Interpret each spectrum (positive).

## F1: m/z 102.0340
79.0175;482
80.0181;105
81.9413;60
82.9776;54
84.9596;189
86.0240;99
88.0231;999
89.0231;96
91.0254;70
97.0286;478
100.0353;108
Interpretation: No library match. No confident formula. RT 2.0 min.

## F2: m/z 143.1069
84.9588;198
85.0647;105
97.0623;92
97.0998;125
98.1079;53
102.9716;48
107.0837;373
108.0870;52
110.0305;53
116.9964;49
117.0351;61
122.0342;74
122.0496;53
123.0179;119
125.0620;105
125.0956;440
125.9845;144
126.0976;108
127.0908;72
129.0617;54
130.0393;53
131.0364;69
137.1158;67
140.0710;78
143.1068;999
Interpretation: Composition C8H15O2+; not identified further. RT 2.1 min.

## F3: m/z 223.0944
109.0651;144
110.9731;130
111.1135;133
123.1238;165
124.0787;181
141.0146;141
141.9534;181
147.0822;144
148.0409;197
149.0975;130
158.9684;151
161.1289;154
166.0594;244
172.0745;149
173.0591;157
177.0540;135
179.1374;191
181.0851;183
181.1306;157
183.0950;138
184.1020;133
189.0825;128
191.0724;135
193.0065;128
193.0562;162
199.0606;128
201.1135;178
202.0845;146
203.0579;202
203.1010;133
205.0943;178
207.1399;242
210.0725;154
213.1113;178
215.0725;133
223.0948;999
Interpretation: Ion formula probably C10H16NaO4+. A better scan would help confirm this. Much of the strong signal is not assigned to this ion. RT 2.1 min.

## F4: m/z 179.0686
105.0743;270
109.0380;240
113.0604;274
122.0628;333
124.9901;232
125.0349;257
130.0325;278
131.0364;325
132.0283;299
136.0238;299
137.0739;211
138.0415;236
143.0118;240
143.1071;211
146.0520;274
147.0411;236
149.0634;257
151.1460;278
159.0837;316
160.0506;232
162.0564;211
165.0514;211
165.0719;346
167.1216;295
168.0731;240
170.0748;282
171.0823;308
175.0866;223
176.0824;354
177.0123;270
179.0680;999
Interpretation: Ion formula probably C8H12NaO3+. This ion alone may not settle the call. Much of the strong signal is not assigned to this ion. RT 1.9 min.

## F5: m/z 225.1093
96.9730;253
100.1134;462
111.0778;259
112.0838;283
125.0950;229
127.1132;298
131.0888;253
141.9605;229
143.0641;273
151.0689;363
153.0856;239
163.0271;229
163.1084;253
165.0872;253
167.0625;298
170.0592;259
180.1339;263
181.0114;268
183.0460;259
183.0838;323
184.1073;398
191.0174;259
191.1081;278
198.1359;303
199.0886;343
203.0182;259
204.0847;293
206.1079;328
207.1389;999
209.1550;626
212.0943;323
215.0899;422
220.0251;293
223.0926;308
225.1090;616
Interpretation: Ion formula probably C10H18NaO4+. A better scan would help confirm this. Much of the strong signal is not assigned to this ion. RT 1.9 min.

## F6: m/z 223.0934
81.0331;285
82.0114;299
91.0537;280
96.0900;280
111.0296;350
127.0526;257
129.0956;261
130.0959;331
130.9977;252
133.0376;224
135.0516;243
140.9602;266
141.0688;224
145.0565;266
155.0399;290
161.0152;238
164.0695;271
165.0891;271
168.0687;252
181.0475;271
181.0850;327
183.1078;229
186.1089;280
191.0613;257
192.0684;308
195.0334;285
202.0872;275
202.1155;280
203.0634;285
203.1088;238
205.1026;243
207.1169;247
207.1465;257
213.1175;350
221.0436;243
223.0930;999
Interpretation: Ion formula probably C10H16NaO4+. A better scan would help confirm this. Much of the strong signal is not assigned to this ion. RT 2.0 min.

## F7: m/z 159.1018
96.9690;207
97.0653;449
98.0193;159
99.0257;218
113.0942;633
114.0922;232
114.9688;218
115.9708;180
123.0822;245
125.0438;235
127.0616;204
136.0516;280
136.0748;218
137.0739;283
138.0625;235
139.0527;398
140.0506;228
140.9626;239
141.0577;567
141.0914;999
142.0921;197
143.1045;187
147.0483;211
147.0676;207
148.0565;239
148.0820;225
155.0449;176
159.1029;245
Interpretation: Composition C8H15O3+; not identified further. Much of the strong signal is not assigned to this ion. RT 2.1 min.

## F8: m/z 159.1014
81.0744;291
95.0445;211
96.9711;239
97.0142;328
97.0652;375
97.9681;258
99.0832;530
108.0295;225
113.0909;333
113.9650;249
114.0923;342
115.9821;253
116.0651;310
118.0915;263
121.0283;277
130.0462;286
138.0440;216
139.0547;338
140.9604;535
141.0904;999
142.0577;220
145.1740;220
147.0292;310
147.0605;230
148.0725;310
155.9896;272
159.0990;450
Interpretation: Composition C8H15O3+; not identified further. Much of the strong signal is not assigned to this ion. RT 2.0 min.

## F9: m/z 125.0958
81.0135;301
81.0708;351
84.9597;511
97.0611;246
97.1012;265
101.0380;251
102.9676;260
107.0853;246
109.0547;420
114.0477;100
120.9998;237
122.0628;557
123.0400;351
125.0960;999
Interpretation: Likely formula C8H12O ([M+H]+, ion C8H13O+). RT 2.0 min.

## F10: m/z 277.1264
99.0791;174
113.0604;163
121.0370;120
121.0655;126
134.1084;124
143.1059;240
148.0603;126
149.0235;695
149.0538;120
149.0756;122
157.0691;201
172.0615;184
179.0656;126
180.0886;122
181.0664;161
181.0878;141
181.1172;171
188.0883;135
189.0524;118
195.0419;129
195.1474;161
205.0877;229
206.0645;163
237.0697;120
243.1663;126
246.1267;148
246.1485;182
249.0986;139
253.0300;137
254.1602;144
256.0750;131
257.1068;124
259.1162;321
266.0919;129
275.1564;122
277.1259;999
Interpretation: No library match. No confident formula. Mass differences fit H2O to 259.1162. Low-mass fragments fit 121.0655 C8H9O+, 113.0604 C6H9O2+. RT 2.1 min.

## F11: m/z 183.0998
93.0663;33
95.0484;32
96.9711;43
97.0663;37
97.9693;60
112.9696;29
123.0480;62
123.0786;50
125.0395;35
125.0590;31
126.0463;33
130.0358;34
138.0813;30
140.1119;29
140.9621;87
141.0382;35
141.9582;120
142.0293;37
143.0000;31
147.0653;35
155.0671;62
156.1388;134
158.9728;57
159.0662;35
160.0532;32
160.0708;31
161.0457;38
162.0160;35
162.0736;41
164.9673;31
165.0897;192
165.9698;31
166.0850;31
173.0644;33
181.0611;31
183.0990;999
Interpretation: Ion formula probably C6H11N6O+. A better scan would help confirm this. RT 2.0 min.

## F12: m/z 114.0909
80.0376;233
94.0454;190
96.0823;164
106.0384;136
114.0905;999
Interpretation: Composition C6H12NO+; not identified further. A better scan would help confirm this. RT 2.1 min.

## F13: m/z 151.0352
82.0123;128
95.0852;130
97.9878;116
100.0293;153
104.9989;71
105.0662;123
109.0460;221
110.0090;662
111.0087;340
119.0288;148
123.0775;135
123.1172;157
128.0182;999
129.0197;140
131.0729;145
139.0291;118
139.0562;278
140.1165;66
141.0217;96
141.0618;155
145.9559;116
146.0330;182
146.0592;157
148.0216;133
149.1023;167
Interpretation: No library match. No confident formula. RT 2.1 min.

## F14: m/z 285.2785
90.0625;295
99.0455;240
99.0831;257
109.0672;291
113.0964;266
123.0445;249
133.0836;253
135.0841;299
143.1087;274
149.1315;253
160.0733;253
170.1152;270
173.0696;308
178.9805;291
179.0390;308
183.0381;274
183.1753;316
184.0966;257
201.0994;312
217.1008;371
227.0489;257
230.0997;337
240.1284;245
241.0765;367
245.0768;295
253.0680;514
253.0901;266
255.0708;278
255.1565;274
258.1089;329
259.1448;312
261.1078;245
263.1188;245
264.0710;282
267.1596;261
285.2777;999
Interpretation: Ion formula probably C18H37O2+. A better scan would help confirm this. Much of the strong signal is not assigned to this ion. RT 2.0 min.

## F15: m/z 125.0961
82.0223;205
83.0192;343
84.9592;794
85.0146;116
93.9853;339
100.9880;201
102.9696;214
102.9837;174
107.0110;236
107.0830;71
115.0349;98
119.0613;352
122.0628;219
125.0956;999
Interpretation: Likely formula C8H12O ([M+H]+, ion C8H13O+). Much of the strong signal is not assigned to this ion. RT 1.9 min.

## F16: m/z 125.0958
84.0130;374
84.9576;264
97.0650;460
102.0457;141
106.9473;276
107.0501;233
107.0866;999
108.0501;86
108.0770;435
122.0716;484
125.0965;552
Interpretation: Likely formula C8H12O ([M+H]+, ion C8H13O+). RT 2.1 min.

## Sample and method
Listed for the study as a whole: Homo sapiens, environmental samples
Instrument: maXis
Preparation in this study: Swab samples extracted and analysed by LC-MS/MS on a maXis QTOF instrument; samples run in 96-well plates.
Sample: material: house wall surface
Title: Amazon skin and environmental samples
Accession: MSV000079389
